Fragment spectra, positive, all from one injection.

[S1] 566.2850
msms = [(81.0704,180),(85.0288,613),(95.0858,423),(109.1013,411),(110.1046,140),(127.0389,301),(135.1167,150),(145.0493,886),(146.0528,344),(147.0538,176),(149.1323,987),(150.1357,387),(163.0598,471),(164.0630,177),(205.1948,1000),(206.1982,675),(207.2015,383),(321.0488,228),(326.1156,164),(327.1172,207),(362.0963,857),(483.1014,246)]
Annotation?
By mass alone: 149.1323 C11H17+, 145.0493 C6H9O4+, 135.1167 C10H15+, 127.0389 C6H7O3+, 109.1013 C8H13+, 95.0858 C7H11+, 85.0288 C4H5O2+, 81.0704 C6H9+. Retention time: 6.1 min.

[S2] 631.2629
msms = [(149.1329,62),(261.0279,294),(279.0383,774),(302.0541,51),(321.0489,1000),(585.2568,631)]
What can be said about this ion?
Precursor loses CH2O2 to 585.2568. By mass alone: 149.1329 C11H17+. Candidate ion formulas, none certain: C33H40N2NaO9+ 0.19. Retention time: 6.2 min.

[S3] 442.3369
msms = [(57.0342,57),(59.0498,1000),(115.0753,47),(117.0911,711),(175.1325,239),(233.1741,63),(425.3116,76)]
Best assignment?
[M+NH4]+ of C21H44O8, probably PPG (7), CC(O)COC(C)COC(C)COC(C)COC(C)COC(C)COC(C)CO. Likely class: Organooxygen compounds. Estimated probability 0.86. Retention time: 6.2 min.
Chance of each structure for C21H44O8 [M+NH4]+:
PPG (7), CC(O)COC(C)COC(C)COC(C)COC(C)COC(C)COC(C)CO: 0.86
CC(O)COCC(C)OCC(C)OCC(C)OCC(C)OCC(C)OCC(C)O: 0.03
other: 0.11
Fragment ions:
m/z 425.3116 C21H45O8+ loss of NH3
m/z 233.1741 C12H25O4+
m/z 175.1325 C9H19O3+
m/z 117.0911 C6H13O2+
m/z 115.0753 C6H11O2+
m/z 59.0498 C3H7O+
m/z 57.0342 C3H5O+

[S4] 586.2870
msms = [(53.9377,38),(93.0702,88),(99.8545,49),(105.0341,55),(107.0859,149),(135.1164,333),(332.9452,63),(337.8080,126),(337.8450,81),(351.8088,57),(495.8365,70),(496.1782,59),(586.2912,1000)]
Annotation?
By mass alone: 135.1164 C10H15+, 107.0859 C8H11+, 93.0702 C7H9+. Retention time: 6.2 min.

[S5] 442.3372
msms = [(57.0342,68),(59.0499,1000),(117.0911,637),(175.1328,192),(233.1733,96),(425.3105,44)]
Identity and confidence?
[M+NH4]+ of C21H44O8, probably PPG (7), CC(O)COC(C)COC(C)COC(C)COC(C)COC(C)COC(C)CO. Estimated probability 0.86. Retention time: 6.2 min.
Chance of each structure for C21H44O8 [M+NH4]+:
PPG (7), CC(O)COC(C)COC(C)COC(C)COC(C)COC(C)COC(C)CO: 0.86
CC(O)COCC(C)OCC(C)OCC(C)OCC(C)OCC(C)OCC(C)O: 0.03
other: 0.11
Fragment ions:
m/z 425.3105 C21H45O8+ loss of NH3
m/z 175.1328 C9H19O3+
m/z 117.0911 C6H13O2+
m/z 59.0499 C3H7O+
m/z 57.0342 C3H5O+

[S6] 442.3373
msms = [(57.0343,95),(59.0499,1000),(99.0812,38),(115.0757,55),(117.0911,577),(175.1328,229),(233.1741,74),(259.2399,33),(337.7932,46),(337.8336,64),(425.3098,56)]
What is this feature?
[M+NH4]+ of C21H44O8, probably PPG (7), CC(O)COC(C)COC(C)COC(C)COC(C)COC(C)COC(C)CO. Estimated probability 0.86. Retention time: 6.2 min.
Chance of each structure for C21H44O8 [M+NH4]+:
PPG (7), CC(O)COC(C)COC(C)COC(C)COC(C)COC(C)COC(C)CO: 0.86
CC(O)COCC(C)OCC(C)OCC(C)OCC(C)OCC(C)OCC(C)O: 0.03
other: 0.11
Fragment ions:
m/z 425.3098 C21H45O8+ loss of NH3
m/z 233.1741 C12H25O4+
m/z 175.1328 C9H19O3+
m/z 117.0911 C6H13O2+
m/z 115.0757 C6H11O2+
m/z 59.0499 C3H7O+
m/z 57.0343 C3H5O+

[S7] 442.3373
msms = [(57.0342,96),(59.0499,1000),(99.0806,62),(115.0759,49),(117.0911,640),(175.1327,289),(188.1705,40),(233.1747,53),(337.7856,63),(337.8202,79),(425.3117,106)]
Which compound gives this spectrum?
[M+NH4]+ of C21H44O8, probably PPG (7), CC(O)COC(C)COC(C)COC(C)COC(C)COC(C)COC(C)CO. Likely class: Organooxygen compounds. Estimated probability 0.86. Retention time: 6.2 min.
Chance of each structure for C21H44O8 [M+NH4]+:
PPG (7), CC(O)COC(C)COC(C)COC(C)COC(C)COC(C)COC(C)CO: 0.86
CC(O)COCC(C)OCC(C)OCC(C)OCC(C)OCC(C)OCC(C)O: 0.03
other: 0.11
Fragment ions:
m/z 425.3117 C21H45O8+ loss of NH3
m/z 233.1747 C12H25O4+
m/z 175.1327 C9H19O3+
m/z 117.0911 C6H13O2+
m/z 115.0759 C6H11O2+
m/z 99.0806 C6H11O+
m/z 59.0499 C3H7O+
m/z 57.0342 C3H5O+

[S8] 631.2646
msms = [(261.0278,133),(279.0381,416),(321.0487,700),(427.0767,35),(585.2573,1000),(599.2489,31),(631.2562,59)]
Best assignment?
Candidate ion formulas, none certain: C27H43N4O11S+ 0.14. Retention time: 6.2 min.

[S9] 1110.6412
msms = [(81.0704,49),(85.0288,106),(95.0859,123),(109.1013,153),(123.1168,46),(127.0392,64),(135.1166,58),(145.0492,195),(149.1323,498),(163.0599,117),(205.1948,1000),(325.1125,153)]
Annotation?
Tentative composition C54H96NO22+. Estimated probability 0.51. Retention time: 6.3 min.
Fragment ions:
m/z 325.1125 C12H21O10+
m/z 205.1948 C15H25+
m/z 163.0599 C6H11O5+
m/z 149.1323 C11H17+
m/z 145.0492 C6H9O4+
m/z 135.1166 C10H15+
m/z 127.0392 C6H7O3+
m/z 123.1168 C9H15+
m/z 109.1013 C8H13+
m/z 95.0859 C7H11+
m/z 85.0288 C4H5O2+
m/z 81.0704 C6H9+

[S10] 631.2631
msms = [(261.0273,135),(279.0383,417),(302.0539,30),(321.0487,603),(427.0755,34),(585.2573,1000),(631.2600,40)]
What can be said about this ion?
Precursor loses CH2O2 to 585.2573. Candidate ion formulas, none certain: C27H43N4O11S+ 0.14. Retention time: 6.3 min.

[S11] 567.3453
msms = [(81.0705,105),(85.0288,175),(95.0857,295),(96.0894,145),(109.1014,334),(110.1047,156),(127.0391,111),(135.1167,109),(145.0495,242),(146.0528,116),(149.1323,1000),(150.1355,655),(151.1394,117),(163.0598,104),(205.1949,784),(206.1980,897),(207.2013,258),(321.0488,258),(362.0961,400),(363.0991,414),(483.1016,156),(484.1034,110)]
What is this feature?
By mass alone: 149.1323 C11H17+, 145.0495 C6H9O4+, 135.1167 C10H15+, 127.0391 C6H7O3+, 109.1014 C8H13+, 95.0857 C7H11+, 85.0288 C4H5O2+. Retention time: 6.3 min.

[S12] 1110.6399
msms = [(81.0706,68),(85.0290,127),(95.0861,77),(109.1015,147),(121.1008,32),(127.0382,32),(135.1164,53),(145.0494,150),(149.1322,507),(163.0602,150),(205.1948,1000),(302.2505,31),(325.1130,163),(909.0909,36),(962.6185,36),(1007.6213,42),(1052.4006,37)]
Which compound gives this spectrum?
Tentative composition C54H96NO22+. Estimated probability 0.51. Retention time: 6.3 min.
Fragment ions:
m/z 325.1130 C12H21O10+
m/z 205.1948 C15H25+
m/z 163.0602 C6H11O5+
m/z 149.1322 C11H17+
m/z 145.0494 C6H9O4+
m/z 135.1164 C10H15+
m/z 109.1015 C8H13+
m/z 95.0861 C7H11+
m/z 85.0290 C4H5O2+
m/z 81.0706 C6H9+

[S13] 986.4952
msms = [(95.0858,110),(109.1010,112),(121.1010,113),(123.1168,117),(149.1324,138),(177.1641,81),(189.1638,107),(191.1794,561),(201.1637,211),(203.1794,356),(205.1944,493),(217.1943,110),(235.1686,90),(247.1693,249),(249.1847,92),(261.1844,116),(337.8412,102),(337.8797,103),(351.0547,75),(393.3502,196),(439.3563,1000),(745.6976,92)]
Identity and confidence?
Tentatively COC(=O)COC1OC2C(O)C(OC3CCC4(C)C(CCC5(C)C4CC=C4C6CC(C)(C)CCC6(C(=O)OC6OC(CO)C(O)C(O)C6O)CCC45C)C3(C)C)OC(C(=O)O)C2OC1(O)C(=O)O or a related isomer (C48H72O20, [M+NH4]+). Likely class: Prenol lipids. Estimated probability 0.51. Retention time: 6.3 min.
Fragment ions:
m/z 439.3563 C30H47O2+
m/z 351.0547 C12H15O12+
m/z 261.1844 C17H25O2+
m/z 249.1847 C16H25O2+
m/z 247.1693 C16H23O2+
m/z 235.1686 C15H23O2+
m/z 217.1943 C16H25+
m/z 205.1944 C15H25+
m/z 203.1794 C15H23+
m/z 201.1637 C15H21+
m/z 191.1794 C14H23+
m/z 189.1638 C14H21+
m/z 177.1641 C13H21+
m/z 149.1324 C11H17+
m/z 123.1168 C9H15+
m/z 121.1010 C9H13+
m/z 109.1010 C8H13+
m/z 95.0858 C7H11+

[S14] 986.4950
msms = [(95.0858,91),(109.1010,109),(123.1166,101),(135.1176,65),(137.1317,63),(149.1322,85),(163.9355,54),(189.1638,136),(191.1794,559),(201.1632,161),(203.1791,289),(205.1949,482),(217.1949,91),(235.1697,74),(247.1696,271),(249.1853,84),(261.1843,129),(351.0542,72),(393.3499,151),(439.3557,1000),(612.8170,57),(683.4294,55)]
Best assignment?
Tentatively COC(=O)COC1OC2C(O)C(OC3CCC4(C)C(CCC5(C)C4CC=C4C6CC(C)(C)CCC6(C(=O)OC6OC(CO)C(O)C(O)C6O)CCC45C)C3(C)C)OC(C(=O)O)C2OC1(O)C(=O)O or a related isomer (C48H72O20, [M+NH4]+). Likely class: Prenol lipids. Estimated probability 0.51. Retention time: 6.3 min.
Fragment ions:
m/z 439.3557 C30H47O2+
m/z 261.1843 C17H25O2+
m/z 249.1853 C16H25O2+
m/z 247.1696 C16H23O2+
m/z 235.1697 C15H23O2+
m/z 217.1949 C16H25+
m/z 205.1949 C15H25+
m/z 203.1791 C15H23+
m/z 201.1632 C15H21+
m/z 191.1794 C14H23+
m/z 189.1638 C14H21+
m/z 149.1322 C11H17+
m/z 137.1317 C10H17+
m/z 135.1176 C10H15+
m/z 123.1166 C9H15+
m/z 109.1010 C8H13+
m/z 95.0858 C7H11+

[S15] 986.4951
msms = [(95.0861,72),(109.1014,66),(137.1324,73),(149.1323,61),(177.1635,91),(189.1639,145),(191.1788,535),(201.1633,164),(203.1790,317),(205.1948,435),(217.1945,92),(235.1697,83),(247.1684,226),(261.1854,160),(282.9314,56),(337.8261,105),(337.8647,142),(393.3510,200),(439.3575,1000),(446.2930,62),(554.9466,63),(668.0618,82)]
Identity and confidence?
Tentatively COC(=O)COC1OC2C(O)C(OC3CCC4(C)C(CCC5(C)C4CC=C4C6CC(C)(C)CCC6(C(=O)OC6OC(CO)C(O)C(O)C6O)CCC45C)C3(C)C)OC(C(=O)O)C2OC1(O)C(=O)O or a related isomer (C48H72O20, [M+NH4]+). Likely class: Prenol lipids. Estimated probability 0.51. Retention time: 6.4 min.
Fragment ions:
m/z 439.3575 C30H47O2+
m/z 393.3510 C29H45+
m/z 261.1854 C17H25O2+
m/z 247.1684 C16H23O2+
m/z 235.1697 C15H23O2+
m/z 217.1945 C16H25+
m/z 205.1948 C15H25+
m/z 203.1790 C15H23+
m/z 201.1633 C15H21+
m/z 191.1788 C14H23+
m/z 189.1639 C14H21+
m/z 177.1635 C13H21+
m/z 149.1323 C11H17+
m/z 137.1324 C10H17+
m/z 109.1014 C8H13+
m/z 95.0861 C7H11+

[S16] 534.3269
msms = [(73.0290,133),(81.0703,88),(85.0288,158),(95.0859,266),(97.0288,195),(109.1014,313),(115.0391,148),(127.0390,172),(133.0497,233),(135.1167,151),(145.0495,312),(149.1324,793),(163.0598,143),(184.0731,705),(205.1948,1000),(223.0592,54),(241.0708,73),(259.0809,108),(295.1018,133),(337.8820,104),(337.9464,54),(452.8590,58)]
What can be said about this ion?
By mass alone: 149.1324 C11H17+, 145.0495 C6H9O4+, 135.1167 C10H15+, 133.0497 C5H9O4+, 127.0390 C6H7O3+, 115.0391 C5H7O3+, 109.1014 C8H13+, 97.0288 C5H5O2+, 95.0859 C7H11+, 85.0288 C4H5O2+, 81.0703 C6H9+. Retention time: 6.4 min.

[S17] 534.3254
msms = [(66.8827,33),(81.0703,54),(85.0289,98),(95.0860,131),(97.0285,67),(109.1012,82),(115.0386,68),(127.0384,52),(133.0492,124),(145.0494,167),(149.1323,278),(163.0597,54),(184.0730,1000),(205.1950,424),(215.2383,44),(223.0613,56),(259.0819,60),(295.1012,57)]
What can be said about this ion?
By mass alone: 149.1323 C11H17+, 145.0494 C6H9O4+, 115.0386 C5H7O3+, 109.1012 C8H13+, 97.0285 C5H5O2+, 95.0860 C7H11+, 85.0289 C4H5O2+, 81.0703 C6H9+. Retention time: 6.4 min.

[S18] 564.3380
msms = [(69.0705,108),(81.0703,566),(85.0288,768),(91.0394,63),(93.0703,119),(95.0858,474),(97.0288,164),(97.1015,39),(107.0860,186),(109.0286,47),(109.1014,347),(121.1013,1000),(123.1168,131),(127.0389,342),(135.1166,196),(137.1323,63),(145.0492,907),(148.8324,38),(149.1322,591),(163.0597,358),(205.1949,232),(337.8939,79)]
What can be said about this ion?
Tentatively CC(C)=CCCC(C)=CCCC(C)=CCOC1OC(CO)C(OC2OC(CO)C(O)C(O)C2O)C(O)C1O or a related isomer (C27H46O11, [M+NH4]+). Estimated probability 0.51. Retention time: 6.5 min.
Chance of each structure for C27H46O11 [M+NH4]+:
CC(C)=CCCC(C)=CCCC(C)=CCOC1OC(CO)C(OC2OC(CO)C(O)C(O)C2O)C(O)C1O: 0.16
CC(C)=CCCC(C)=CCCC(C)=CCOC1OC(COC2OC(CO)C(O)C(O)C2O)C(O)C(O)C1O (in silico): 0.04
other: 0.80
Fragment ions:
m/z 205.1949 C15H25+
m/z 163.0597 C6H11O5+
m/z 149.1322 C11H17+
m/z 145.0492 C6H9O4+
m/z 137.1323 C10H17+
m/z 135.1166 C10H15+
m/z 127.0389 C6H7O3+
m/z 123.1168 C9H15+
m/z 121.1013 C9H13+
m/z 109.1014 C8H13+
m/z 109.0286 C6H5O2+
m/z 107.0860 C8H11+
m/z 97.0288 C5H5O2+
m/z 95.0858 C7H11+
m/z 93.0703 C7H9+
m/z 91.0394 C3H7O3+
m/z 85.0288 C4H5O2+
m/z 81.0703 C6H9+
m/z 69.0705 C5H9+

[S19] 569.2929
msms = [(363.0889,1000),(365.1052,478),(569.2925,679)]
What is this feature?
Tentative composition C27H46NaO11+. Estimated probability 0.73. Retention time: 6.5 min.
Fragment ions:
m/z 569.2925 C27H46NaO11+ precursor
m/z 365.1052 C12H22NaO11+
m/z 363.0889 C12H20NaO11+

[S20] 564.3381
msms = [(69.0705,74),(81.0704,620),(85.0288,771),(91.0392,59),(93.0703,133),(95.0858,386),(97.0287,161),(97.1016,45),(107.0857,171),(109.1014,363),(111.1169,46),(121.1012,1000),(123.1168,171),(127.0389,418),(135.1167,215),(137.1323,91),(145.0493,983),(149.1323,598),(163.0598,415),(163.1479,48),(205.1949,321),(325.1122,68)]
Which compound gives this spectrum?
Tentatively CC(C)=CCCC(C)=CCCC(C)=CCOC1OC(CO)C(OC2OC(CO)C(O)C(O)C2O)C(O)C1O or a related isomer (C27H46O11, [M+NH4]+). Estimated probability 0.51. Retention time: 6.5 min.
Chance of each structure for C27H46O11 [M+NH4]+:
CC(C)=CCCC(C)=CCCC(C)=CCOC1OC(CO)C(OC2OC(CO)C(O)C(O)C2O)C(O)C1O: 0.16
CC(C)=CCCC(C)=CCCC(C)=CCOC1OC(COC2OC(CO)C(O)C(O)C2O)C(O)C(O)C1O (in silico): 0.04
other: 0.80
Fragment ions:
m/z 325.1122 C12H21O10+
m/z 205.1949 C15H25+
m/z 163.1479 C12H19+
m/z 163.0598 C6H11O5+
m/z 149.1323 C11H17+
m/z 145.0493 C6H9O4+
m/z 137.1323 C10H17+
m/z 135.1167 C10H15+
m/z 127.0389 C6H7O3+
m/z 123.1168 C9H15+
m/z 121.1012 C9H13+
m/z 111.1169 C8H15+
m/z 109.1014 C8H13+
m/z 107.0857 C8H11+
m/z 97.1016 C7H13+
m/z 97.0287 C5H5O2+
m/z 95.0858 C7H11+
m/z 93.0703 C7H9+
m/z 91.0392 C3H7O3+
m/z 85.0288 C4H5O2+
m/z 81.0704 C6H9+
m/z 69.0705 C5H9+

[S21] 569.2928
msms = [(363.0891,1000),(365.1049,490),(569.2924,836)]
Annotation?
Tentative composition C27H46NaO11+. Estimated probability 0.54. Retention time: 6.5 min.
Fragment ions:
m/z 569.2924 C27H46NaO11+ precursor
m/z 365.1049 C12H22NaO11+
m/z 363.0891 C12H20NaO11+

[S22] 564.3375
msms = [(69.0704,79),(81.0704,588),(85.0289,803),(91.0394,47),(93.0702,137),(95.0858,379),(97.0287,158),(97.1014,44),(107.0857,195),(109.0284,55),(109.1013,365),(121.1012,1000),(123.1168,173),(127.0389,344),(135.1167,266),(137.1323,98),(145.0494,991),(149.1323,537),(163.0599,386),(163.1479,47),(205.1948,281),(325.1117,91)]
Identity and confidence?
Tentatively CC(C)=CCCC(C)=CCCC(C)=CCOC1OC(CO)C(OC2OC(CO)C(O)C(O)C2O)C(O)C1O or a related isomer (C27H46O11, [M+NH4]+). Estimated probability 0.51. Retention time: 6.5 min.
Chance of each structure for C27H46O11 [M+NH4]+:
CC(C)=CCCC(C)=CCCC(C)=CCOC1OC(CO)C(OC2OC(CO)C(O)C(O)C2O)C(O)C1O: 0.16
CC(C)=CCCC(C)=CCCC(C)=CCOC1OC(COC2OC(CO)C(O)C(O)C2O)C(O)C(O)C1O (in silico): 0.04
other: 0.80
Fragment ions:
m/z 205.1948 C15H25+
m/z 163.1479 C12H19+
m/z 163.0599 C6H11O5+
m/z 149.1323 C11H17+
m/z 145.0494 C6H9O4+
m/z 137.1323 C10H17+
m/z 135.1167 C10H15+
m/z 127.0389 C6H7O3+
m/z 123.1168 C9H15+
m/z 121.1012 C9H13+
m/z 109.1013 C8H13+
m/z 109.0284 C6H5O2+
m/z 107.0857 C8H11+
m/z 97.1014 C7H13+
m/z 97.0287 C5H5O2+
m/z 95.0858 C7H11+
m/z 93.0702 C7H9+
m/z 91.0394 C3H7O3+
m/z 85.0289 C4H5O2+
m/z 81.0704 C6H9+
m/z 69.0704 C5H9+

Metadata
Sample origin: Gardenia jasminoides
Acquired on: Orbitrap Fusion
Run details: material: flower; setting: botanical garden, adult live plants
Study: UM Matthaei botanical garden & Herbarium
Tags: Plant peptides
MassIVE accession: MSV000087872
